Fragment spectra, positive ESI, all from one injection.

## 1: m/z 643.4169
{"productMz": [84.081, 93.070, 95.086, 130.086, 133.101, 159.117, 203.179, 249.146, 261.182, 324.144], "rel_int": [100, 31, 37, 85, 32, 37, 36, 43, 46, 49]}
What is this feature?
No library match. No confident formula. Low-mass fragments fit 159.117 C12H15+, 133.101 C10H13+, 130.086 C6H12NO2+, 95.086 C7H11+, 93.070 C7H9+, 84.081 C5H10N+. Often a marker: 84.081 (lysine or pipecolate immonium); isomers are possible. Observed at 13.5 min.

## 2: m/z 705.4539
{"productMz": [81.070, 95.086, 107.086, 109.102, 121.101, 123.081, 125.096, 149.096, 167.107, 265.180], "rel_int": [28, 37, 93, 31, 34, 39, 100, 75, 79, 58], "ann": ["C6H9+", "C7H11+", "C8H11+", "C8H13+", "C9H13+", "C8H11O+", "C8H13O+", "C10H13O+", "C10H15O2+", "C16H25O3+"]}
Best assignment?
Best ion formula, uncertain: C40H65O10+. (p = 0.61). Observed at 13.7 min.

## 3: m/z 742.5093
{"productMz": [95.086, 107.086, 123.081, 125.096, 149.096, 159.117, 167.107, 265.180, 657.436, 675.446], "rel_int": [23, 73, 32, 100, 68, 22, 37, 23, 46, 42], "ann": ["C7H11+", "C8H11+", "C8H11O+", "C8H13O+", "C10H13O+", "C12H15+", "C10H15O2+", "C16H25O3+", "C39H61O8+ loss of CH11NO3", "C39H63O9+ loss of CH9NO2"]}
Best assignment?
Tentatively Nigericin, COC1CC(CC2CCC(C)C(C(C)C(=O)O)O2)OC2(OC(C)(C3CCC(C)(C4OC(C5OC(O)(CO)C(C)CC5C)CC4C)O3)CC2C)C1C (C40H68O11, [M+NH4]+). (p = 0.52). Observed at 13.6 min.
Chance of each structure for C40H68O11 [M+NH4]+: Nigericin, COC1CC(CC2CCC(C)C(C(C)C(=O)O)O2)OC2(OC(C)(C3CCC(C)(C4OC(C5OC(O)(CO)C(C)CC5C)CC4C)O3)CC2C)C1C (52%); Abierixin, COC1CC(CC(O)CCC(C)C=C(C)C(=O)O)OC2(OC(C)(C3CCC(C)(C4OC(C5OC(O)(CO)C(C)CC5C)CC4C)O3)CC2C)C1C (12%); CC1CC(C)C(O)(CO)OC1C1CC(C)C(C2(C)CCC(C3(C)CC(C)C4(OC(CC5CCC(C)C(C(C)C(=O)O)O5)CC(CO)C4C)O3)O2)O1 (4%); something else (32%)

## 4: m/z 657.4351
{"productMz": [95.086, 107.086, 109.102, 123.081, 125.096, 133.101, 135.080, 149.096, 150.099, 153.091], "rel_int": [26, 93, 88, 49, 70, 25, 28, 100, 47, 33], "ann": ["C7H11+", "C8H11+", "C8H13+", "C8H11O+", "C8H13O+", "C10H13+", "C9H11O+", "C10H13O+", "", "C9H13O2+"]}
Best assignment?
[M+H]+ of C39H60O8; a weak lead is C=CC=CCCC1OC2CCC3(C)OC4C(O)CC5(C)OC(CCC=C(C)C(C)=CC=O)C(C)CC5OC4CC3OC2CCC1(C)O or something close to it. (p = 0.51). Observed at 13.3 min.
Chance of each structure for C39H60O8 [M+H]+: C=CC=CCCC1OC2CCC3(C)OC4C(O)CC5(C)OC(CCC=C(C)C(C)=CC=O)C(C)CC5OC4CC3OC2CCC1(C)O (17%); C=CC=CCCC1CC(C)(O)CC2OC3CC4OC5CC(C)C(CCC=C(C)C(C)=CC=O)OC5(C)CC(O)C4OC3(C)CCC2O1 (10%); something else (73%)

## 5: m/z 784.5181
{"productMz": [81.070, 107.086, 123.081, 125.096, 135.080, 149.096, 153.091, 185.117, 247.169, 717.456], "rel_int": [17, 76, 26, 100, 26, 62, 24, 26, 17, 21], "ann": ["C6H9+", "C8H11+", "C8H11O+", "C8H13O+", "C9H11O+", "C10H13O+", "C9H13O2+", "C10H17O3+", "C16H23O2+", "C41H65O10+ loss of CH9NO2"]}
What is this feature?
[M+NH4]+ of C42H70O12; a weak lead is COC1CC(CC2CCC(C)C(C(C)C(=O)O)O2)OC2(OC(C)(C3CCC(C)(C4OC(C5OC(O)(COC(C)=O)C(C)CC5C)CC4C)O3)CC2C)C1C or something close to it. (p = 0.52). Observed at 14.4 min.
Chance of each structure for C42H70O12 [M+NH4]+: COC1CC(CC2CCC(C)C(C(C)C(=O)O)O2)OC2(OC(C)(C3CCC(C)(C4OC(C5OC(O)(COC(C)=O)C(C)CC5C)CC4C)O3)CC2C)C1C (39%); something else (61%)

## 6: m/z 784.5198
{"productMz": [107.086, 109.065, 123.081, 125.096, 135.080, 149.096, 153.091, 171.101, 247.169, 657.435], "rel_int": [66, 17, 35, 100, 19, 67, 40, 18, 19, 18], "ann": ["C8H11+", "C7H9O+", "C8H11O+", "C8H13O+", "C9H11O+", "C10H13O+", "C9H13O2+", "C9H15O3+", "C16H23O2+", "C39H61O8+"]}
Identity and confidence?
[M+NH4]+ of C42H70O12; a weak lead is COC1CC(CC2CCC(C)C(C(C)C(=O)O)O2)OC2(OC(C)(C3CCC(C)(C4OC(C5OC(O)(COC(C)=O)C(C)CC5C)CC4C)O3)CC2C)C1C or something close to it. (p = 0.52). Observed at 13.3 min.
Chance of each structure for C42H70O12 [M+NH4]+: COC1CC(CC2CCC(C)C(C(C)C(=O)O)O2)OC2(OC(C)(C3CCC(C)(C4OC(C5OC(O)(COC(C)=O)C(C)CC5C)CC4C)O3)CC2C)C1C (39%); something else (61%)

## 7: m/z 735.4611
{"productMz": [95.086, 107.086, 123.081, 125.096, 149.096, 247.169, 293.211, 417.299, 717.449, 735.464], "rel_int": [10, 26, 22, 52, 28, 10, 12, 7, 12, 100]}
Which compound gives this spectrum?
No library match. Tentative formulas, best first: C48H63O6+ (87% of fragment height). If right, neutral C48H62O6, [M+H]+. Under C48H63O6+: assigned ions: 417.299 C26H41O4+, 293.211 C18H29O3+, 247.169 C16H23O2+, 149.096 C10H13O+, 125.096 C8H13O+, 123.081 C8H11O+, 107.086 C8H11+, 95.086 C7H11+. Observed at 13.9 min.

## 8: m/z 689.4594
{"productMz": [107.086, 123.081, 125.096, 135.080, 149.096, 153.091, 167.107, 185.117, 265.179, 689.459], "rel_int": [49, 14, 31, 10, 22, 18, 30, 22, 14, 100], "ann": ["C8H11+", "C8H11O+", "C8H13O+", "C9H11O+", "C10H13O+", "C9H13O2+", "C10H15O2+", "C10H17O3+", "C16H25O3+", "C40H65O9+ (precursor)"]}
What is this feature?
Ion C40H65O9+, likely [M+H]+ of C40H64O9; structure open. (p = 0.72). Observed at 14.4 min.

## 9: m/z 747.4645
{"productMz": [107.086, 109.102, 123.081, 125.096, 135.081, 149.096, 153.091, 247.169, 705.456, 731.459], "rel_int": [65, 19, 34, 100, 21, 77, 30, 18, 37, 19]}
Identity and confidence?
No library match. Tentative formulas, best first: C40H68NaO11+ (92% of fragment height); C37H67N2O13+ (92% of fragment height). Losses from the precursor: C2H2O to 705.456. Low-mass fragments fit 149.096 C10H13O+, 135.081 C9H11O+, 125.096 C8H13O+, 123.081 C8H11O+, 109.102 C8H13+, 107.086 C8H11+. Observed at 13.4 min.

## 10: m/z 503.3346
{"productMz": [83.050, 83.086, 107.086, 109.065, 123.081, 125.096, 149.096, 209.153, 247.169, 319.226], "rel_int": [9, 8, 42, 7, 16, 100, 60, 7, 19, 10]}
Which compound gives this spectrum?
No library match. Tentative formulas, best first: C28H48NaO6+ (100% of fragment height). Low-mass fragments fit 149.096 C10H13O+, 125.096 C8H13O+, 123.081 C8H11O+, 109.065 C7H9O+, 107.086 C8H11+, 83.086 C6H11+, 83.050 C5H7O+. Observed at 13.2 min.

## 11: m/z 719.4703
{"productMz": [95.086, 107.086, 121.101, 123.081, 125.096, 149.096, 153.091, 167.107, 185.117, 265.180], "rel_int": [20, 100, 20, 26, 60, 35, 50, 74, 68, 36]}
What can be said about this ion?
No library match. Tentative formulas, best first: C34H72O13P+ (100% of fragment height); C39H68NaO10+ (100% of fragment height); C41H67O10+ (100% of fragment height). Low-mass fragments fit 149.096 C10H13O+, 125.096 C8H13O+, 123.081 C8H11O+, 121.101 C9H13+, 107.086 C8H11+, 95.086 C7H11+. Observed at 14.5 min.

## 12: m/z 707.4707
{"productMz": [95.086, 107.086, 123.081, 125.096, 135.080, 149.096, 153.091, 167.107, 185.117, 265.179], "rel_int": [17, 100, 28, 69, 23, 33, 52, 30, 100, 17], "ann": ["C7H11+", "C8H11+", "C8H11O+", "C8H13O+", "C9H11O+", "C10H13O+", "C9H13O2+", "C10H15O2+", "C10H17O3+", "C16H25O3+"]}
Annotation?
Ion C40H67O10+, likely [M+H]+ of C40H66O10; structure open. (p = 0.74). Observed at 14.1 min.
Chance of each structure: Nigericin, COC1CC(CC2CCC(C)C(C(C)C(=O)O)O2)OC2(OC(C)(C3CCC(C)(C4OC(C5OC(O)(CO)C(C)CC5C)CC4C)O3)CC2C)C1C as [M+H-H2O]+ (16%); COC1CC(CC2CCC(C)C(C(C)C(=O)O)O2)OC2(OC(C)(C3CCC(C)(C4OC(C5OC(C=O)C(C)CC5C)CC4C)O3)CC2C)C1C as [M+H]+ (5%); COC(=O)C(C)C1OC(CC2CC(O)C(C)C3(O2)OC(C)(C2CCC(C)(C4OC(C5OC(C=O)C(C)CC5C)CC4C)O2)CC3C)CCC1C as [M+H]+ (in silico) (4%); something else (75%)

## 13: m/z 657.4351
{"productMz": [95.086, 99.081, 107.086, 108.089, 109.101, 123.081, 125.096, 126.100, 149.096, 150.099], "rel_int": [41, 37, 100, 37, 90, 52, 93, 38, 94, 56], "ann": ["C7H11+", "C6H11O+", "C8H11+", "", "C8H13+", "C8H11O+", "C8H13O+", "", "C10H13O+", ""]}
What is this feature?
[M+H]+ of C39H60O8; a weak lead is C=CC=CCCC1OC2CCC3(C)OC4C(O)CC5(C)OC(CCC=C(C)C(C)=CC=O)C(C)CC5OC4CC3OC2CCC1(C)O or something close to it. (p = 0.51). Observed at 13.6 min.
Chance of each structure for C39H60O8 [M+H]+: C=CC=CCCC1OC2CCC3(C)OC4C(O)CC5(C)OC(CCC=C(C)C(C)=CC=O)C(C)CC5OC4CC3OC2CCC1(C)O (17%); C=CC=CCCC1CC(C)(O)CC2OC3CC4OC5CC(C)C(CCC=C(C)C(C)=CC=O)OC5(C)CC(O)C4OC3(C)CCC2O1 (10%); something else (73%)

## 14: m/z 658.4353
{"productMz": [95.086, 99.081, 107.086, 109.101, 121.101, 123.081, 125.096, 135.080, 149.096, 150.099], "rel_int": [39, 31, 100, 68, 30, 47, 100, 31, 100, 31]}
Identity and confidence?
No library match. Tentative formulas, best first: C31H64NO13+ (91% of fragment height). Low-mass fragments fit 149.096 C10H13O+, 135.080 C9H11O+, 125.096 C8H13O+, 123.081 C8H11O+, 121.101 C9H13+, 109.101 C8H13+, 107.086 C8H11+, 99.081 C6H11O+, 95.086 C7H11+. Observed at 14.0 min.

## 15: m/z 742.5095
{"productMz": [107.086, 123.081, 125.096, 135.080, 149.096, 153.091, 167.107, 185.117, 657.436, 675.446], "rel_int": [100, 27, 69, 21, 55, 59, 34, 78, 44, 20], "ann": ["C8H11+", "C8H11O+", "C8H13O+", "C9H11O+", "C10H13O+", "C9H13O2+", "C10H15O2+", "C10H17O3+", "C39H61O8+ loss of CH11NO3", "C39H63O9+ loss of CH9NO2"]}
Which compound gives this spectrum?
[M+NH4]+ of C40H68O11; probably Nigericin, COC1CC(CC2CCC(C)C(C(C)C(=O)O)O2)OC2(OC(C)(C3CCC(C)(C4OC(C5OC(O)(CO)C(C)CC5C)CC4C)O3)CC2C)C1C or a near isomer. (p = 0.88). Observed at 14.3 min.
Chance of each structure for C40H68O11 [M+NH4]+: Nigericin, COC1CC(CC2CCC(C)C(C(C)C(=O)O)O2)OC2(OC(C)(C3CCC(C)(C4OC(C5OC(O)(CO)C(C)CC5C)CC4C)O3)CC2C)C1C (50%); Abierixin, COC1CC(CC(O)CCC(C)C=C(C)C(=O)O)OC2(OC(C)(C3CCC(C)(C4OC(C5OC(O)(CO)C(C)CC5C)CC4C)O3)CC2C)C1C (12%); CC1CC(C)C(O)(CO)OC1C1CC(C)C(C2(C)CCC(C3(C)CC(C)C4(OC(CC5CCC(C)C(C(C)C(=O)O)O5)CC(CO)C4C)O3)O2)O1 (4%); something else (34%)

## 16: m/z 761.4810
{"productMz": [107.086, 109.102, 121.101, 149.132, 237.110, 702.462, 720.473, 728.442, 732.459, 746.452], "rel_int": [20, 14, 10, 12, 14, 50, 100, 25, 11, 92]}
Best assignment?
Best ion formula, uncertain: C41H70NaO11+. Observed at 14.6 min.

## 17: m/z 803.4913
{"productMz": [71.086, 85.102, 87.045, 89.060, 133.086, 177.112, 237.110, 558.348, 760.506, 786.484], "rel_int": [25, 16, 14, 100, 50, 17, 33, 12, 26, 22], "ann": ["C5H11+", "C6H13+", "C4H7O2+", "", "", "", "C11H18NaO4+", "", "", ""]}
Identity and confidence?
Ion C43H72NaO12+, likely [M+Na]+ of C43H72O12; structure open. Another ion of the same compound would help confirm this. (p = 0.81). Observed at 14.2 min.

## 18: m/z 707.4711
{"productMz": [81.070, 95.086, 107.086, 109.101, 121.101, 123.081, 125.096, 149.096, 167.107, 265.180], "rel_int": [26, 38, 92, 33, 33, 35, 100, 76, 79, 59], "ann": ["C6H9+", "C7H11+", "C8H11+", "C8H13+", "C9H13+", "C8H11O+", "C8H13O+", "C10H13O+", "C10H15O2+", "C16H25O3+"]}
Best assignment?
Ion formula C40H67O10+; adduct and structure open. (p = 0.93). Observed at 13.6 min.
Chance of each structure: Nigericin, COC1CC(CC2CCC(C)C(C(C)C(=O)O)O2)OC2(OC(C)(C3CCC(C)(C4OC(C5OC(O)(CO)C(C)CC5C)CC4C)O3)CC2C)C1C as [M+H-H2O]+ (30%); COC1CC(CC2CCC(C)C(C(C)C(=O)O)O2)OC2(OC(C)(C3CCC(C)(C4OC(C5OC(C=O)C(C)CC5C)CC4C)O3)CC2C)C1C as [M+H]+ (14%); Abierixin, COC1CC(CC(O)CCC(C)C=C(C)C(=O)O)OC2(OC(C)(C3CCC(C)(C4OC(C5OC(O)(CO)C(C)CC5C)CC4C)O3)CC2C)C1C as [M+H-H2O]+ (5%); something else (51%)

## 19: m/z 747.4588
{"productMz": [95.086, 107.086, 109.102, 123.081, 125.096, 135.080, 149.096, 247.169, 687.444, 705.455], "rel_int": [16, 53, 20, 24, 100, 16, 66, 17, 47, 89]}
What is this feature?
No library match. No confident formula. Low-mass fragments fit 149.096 C10H13O+, 135.080 C9H11O+, 125.096 C8H13O+, 123.081 C8H11O+, 109.102 C8H13+, 107.086 C8H11+, 95.086 C7H11+. Observed at 14.2 min.

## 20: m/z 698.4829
{"productMz": [95.086, 107.086, 108.089, 123.081, 125.096, 126.100, 149.096, 150.100, 615.416, 633.427], "rel_int": [19, 63, 19, 23, 100, 38, 58, 25, 48, 26], "ann": ["C7H11+", "C8H11+", "", "C8H11O+", "C8H13O+", "", "C10H13O+", "", "", ""]}
Which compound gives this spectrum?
Ion C38H68NO10+, likely [M+NH4]+ of C38H64O10; structure open. (p = 0.87). Observed at 14.3 min.

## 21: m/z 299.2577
{"productMz": [71.086, 81.070, 83.086, 85.102, 95.086, 97.102, 109.101, 123.117, 243.232, 299.258], "rel_int": [23, 20, 13, 16, 26, 8, 13, 7, 7, 100], "ann": ["C5H11+", "C6H9+", "C6H11+", "C6H13+", "C7H11+", "C7H13+", "C8H13+", "C9H15+", "C15H31O2+ loss of C3H4O", "C18H35O3+ (precursor)"]}
What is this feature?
Tentatively the lipid MG 15:0 (C18H36O4, [M+H-H2O]+). (p = 0.56). Observed at 13.3 min.

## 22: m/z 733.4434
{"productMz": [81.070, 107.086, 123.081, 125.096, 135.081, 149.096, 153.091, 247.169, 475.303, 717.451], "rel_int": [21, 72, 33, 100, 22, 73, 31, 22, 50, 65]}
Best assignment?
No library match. No confident formula. Low-mass fragments fit 149.096 C10H13O+, 135.081 C9H11O+, 125.096 C8H13O+, 123.081 C8H11O+, 107.086 C8H11+, 81.070 C6H9+. Observed at 13.3 min.

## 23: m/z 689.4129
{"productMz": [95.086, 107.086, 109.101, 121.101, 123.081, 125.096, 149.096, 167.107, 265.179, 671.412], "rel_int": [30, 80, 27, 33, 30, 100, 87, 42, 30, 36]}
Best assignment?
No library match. No confident formula. Low-mass fragments fit 149.096 C10H13O+, 125.096 C8H13O+, 123.081 C8H11O+, 121.101 C9H13+, 109.101 C8H13+, 107.086 C8H11+, 95.086 C7H11+. Observed at 13.9 min.

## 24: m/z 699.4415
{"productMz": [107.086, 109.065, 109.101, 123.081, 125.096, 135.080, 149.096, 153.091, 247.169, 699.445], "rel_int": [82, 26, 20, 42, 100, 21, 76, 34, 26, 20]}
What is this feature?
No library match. Tentative formulas, best first: C36H63N2O11+ (97% of fragment height). Low-mass fragments fit 149.096 C10H13O+, 135.080 C9H11O+, 125.096 C8H13O+, 123.081 C8H11O+, 109.101 C8H13+, 109.065 C7H9O+, 107.086 C8H11+. Observed at 13.3 min.

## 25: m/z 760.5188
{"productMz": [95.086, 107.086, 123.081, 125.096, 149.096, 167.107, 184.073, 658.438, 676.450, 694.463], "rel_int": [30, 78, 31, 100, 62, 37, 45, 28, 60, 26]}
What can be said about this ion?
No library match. No confident formula. Low-mass fragments fit 149.096 C10H13O+, 125.096 C8H13O+, 123.081 C8H11O+, 107.086 C8H11+, 95.086 C7H11+. Observed at 13.2 min.

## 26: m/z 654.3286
{"productMz": [83.050, 105.070, 107.086, 109.102, 147.117, 337.023, 393.087, 525.181, 581.244, 637.305], "rel_int": [28, 9, 14, 16, 33, 51, 27, 39, 93, 100], "ann": ["C5H7O+", "C8H9+", "C8H11+", "C8H13+", "C11H15+", "C11H15O8P2+", "C15H23O8P2+", "C25H35O8P2+", "C29H43O8P2+ loss of C4H11N", "C33H51O8P2+ loss of NH3"]}
Best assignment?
Tentatively CC(C)(C)c1ccc(OP2(=O)OCC3(CO2)COP(=O)(Oc2ccc(C(C)(C)C)cc2C(C)(C)C)OC3)c(C(C)(C)C)c1 (C33H50O8P2, [M+NH4]+). (p = 0.62). Observed at 13.6 min.
Chance of each structure for C33H50O8P2 [M+NH4]+: CC(C)(C)c1ccc(OP2(=O)OCC3(CO2)COP(=O)(Oc2ccc(C(C)(C)C)cc2C(C)(C)C)OC3)c(C(C)(C)C)c1 (62%); something else (38%)

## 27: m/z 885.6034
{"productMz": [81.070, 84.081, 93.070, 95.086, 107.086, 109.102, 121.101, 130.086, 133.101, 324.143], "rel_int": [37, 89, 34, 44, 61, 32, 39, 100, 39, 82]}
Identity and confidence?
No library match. No confident formula. Low-mass fragments fit 133.101 C10H13+, 130.086 C6H12NO2+, 121.101 C9H13+, 109.102 C8H13+, 107.086 C8H11+, 95.086 C7H11+, 93.070 C7H9+, 84.081 C5H10N+, 81.070 C6H9+. Often a marker: 84.081 (lysine or pipecolate immonium); isomers are possible. Observed at 14.6 min.

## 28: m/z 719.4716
{"productMz": [81.071, 95.086, 107.086, 121.101, 125.096, 149.096, 167.107, 265.180, 411.178, 581.308], "rel_int": [34, 37, 84, 36, 100, 82, 67, 48, 98, 89], "ann": ["C6H9+", "C7H11+", "C8H11+", "C9H13+", "C8H13O+", "C10H13O+", "C10H15O2+", "C16H25O3+", "", ""]}
Which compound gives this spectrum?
Best ion formula, uncertain: C41H67O10+. (p = 0.65). Observed at 13.9 min.

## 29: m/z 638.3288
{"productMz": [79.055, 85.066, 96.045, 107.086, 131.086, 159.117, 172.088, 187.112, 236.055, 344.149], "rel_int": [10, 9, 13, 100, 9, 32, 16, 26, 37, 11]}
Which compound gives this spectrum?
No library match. No confident formula. Low-mass fragments fit 159.117 C12H15+, 131.086 C10H11+, 107.086 C8H11+, 96.045 C5H6NO+, 79.055 C6H7+. Observed at 14.5 min.

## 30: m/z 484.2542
{"productMz": [85.029, 121.065, 141.018, 145.065, 147.080, 161.096, 173.096, 255.174, 273.185, 291.195], "rel_int": [5, 100, 9, 10, 29, 19, 8, 11, 42, 24], "ann": ["C4H5O2+", "C8H9O+", "C6H5O4+", "C10H9O+", "C10H11O+", "C11H13O+", "C12H13O+", "C18H23O+", "C18H25O2+", "C18H27O3+"]}
What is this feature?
Best ion formula, uncertain: C24H38NO9+. Another ion of the same compound would help confirm this. (p = 0.83). Observed at 14.0 min.

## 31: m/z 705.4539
{"productMz": [81.070, 95.086, 107.086, 123.081, 125.096, 135.080, 149.096, 153.091, 167.107, 185.117], "rel_int": [14, 16, 100, 28, 70, 21, 37, 46, 32, 76], "ann": ["C6H9+", "C7H11+", "C8H11+", "C8H11O+", "C8H13O+", "C9H11O+", "C10H13O+", "C9H13O2+", "C10H15O2+", "C10H17O3+"]}
What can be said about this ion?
Best ion formula, uncertain: C40H65O10+. (p = 0.61). Observed at 13.2 min.

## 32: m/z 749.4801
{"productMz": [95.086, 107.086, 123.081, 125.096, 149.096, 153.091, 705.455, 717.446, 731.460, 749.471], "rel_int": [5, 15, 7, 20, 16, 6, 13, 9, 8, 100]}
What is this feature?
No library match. Tentative formulas, best first: C37H69N2O13+ (88% of fragment height). Low-mass fragments fit 149.096 C10H13O+, 125.096 C8H13O+, 123.081 C8H11O+, 107.086 C8H11+, 95.086 C7H11+. Observed at 13.5 min.

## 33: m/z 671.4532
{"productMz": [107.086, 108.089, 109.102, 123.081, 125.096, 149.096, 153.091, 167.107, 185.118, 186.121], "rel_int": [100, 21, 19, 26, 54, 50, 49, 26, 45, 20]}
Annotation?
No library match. Tentative formulas, best first: C40H63O8+ (73% of fragment height). Low-mass fragments fit 149.096 C10H13O+, 125.096 C8H13O+, 123.081 C8H11O+, 109.102 C8H13+, 107.086 C8H11+. Observed at 14.4 min.

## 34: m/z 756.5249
{"productMz": [107.086, 123.081, 125.096, 135.080, 149.096, 153.091, 167.107, 185.117, 265.179, 671.451], "rel_int": [99, 38, 100, 24, 66, 41, 57, 36, 26, 46], "ann": ["C8H11+", "C8H11O+", "C8H13O+", "C9H11O+", "C10H13O+", "C9H13O2+", "C10H15O2+", "C10H17O3+", "C16H25O3+", "C40H63O8+ loss of CH11NO3"]}
What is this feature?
Ion C41H74NO11+, likely [M+NH4]+ of C41H70O11; structure open. (p = 1.00). Observed at 14.4 min.
Chance of each structure for C41H70O11 [M+NH4]+: COC1CC(CC2CCC(C)C(C(C)C(=O)O)O2)OC2(OC(C)(C3CCC(C)(C4OC(C5OC(CO)(OC)C(C)CC5C)CC4C)O3)CC2C)C1C (8%); COCC1(O)OC(C2CC(C)C(C3(C)CCC(C4(C)CC(C)C5(OC(CC6CCC(C)C(C(C)C(=O)O)O6)CC(OC)C5C)O4)O3)O2)C(C)CC1C (4%); COC(=O)C(C)C1OC(CC2CC(OC)C(C)C3(O2)OC(C)(C2CCC(C)(C4OC(C5OC(O)(CO)C(C)CC5C)CC4C)O2)CC3C)CCC1C (in silico) (4%); COC1CC(CC(O)CCC(C)C=C(C)C(=O)O)OC2(OC(C)(C3CCC(C)(C4OC(C5OC(OC)(OC)C(C)CC5C)CC4C)O3)CC2C)C1C (4%); something else (80%)

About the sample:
Species named by the depositors: Streptomyces
Instrument: Q Exactive
Sample: extract: methanol; medium: MYM; genotype: wild type
Data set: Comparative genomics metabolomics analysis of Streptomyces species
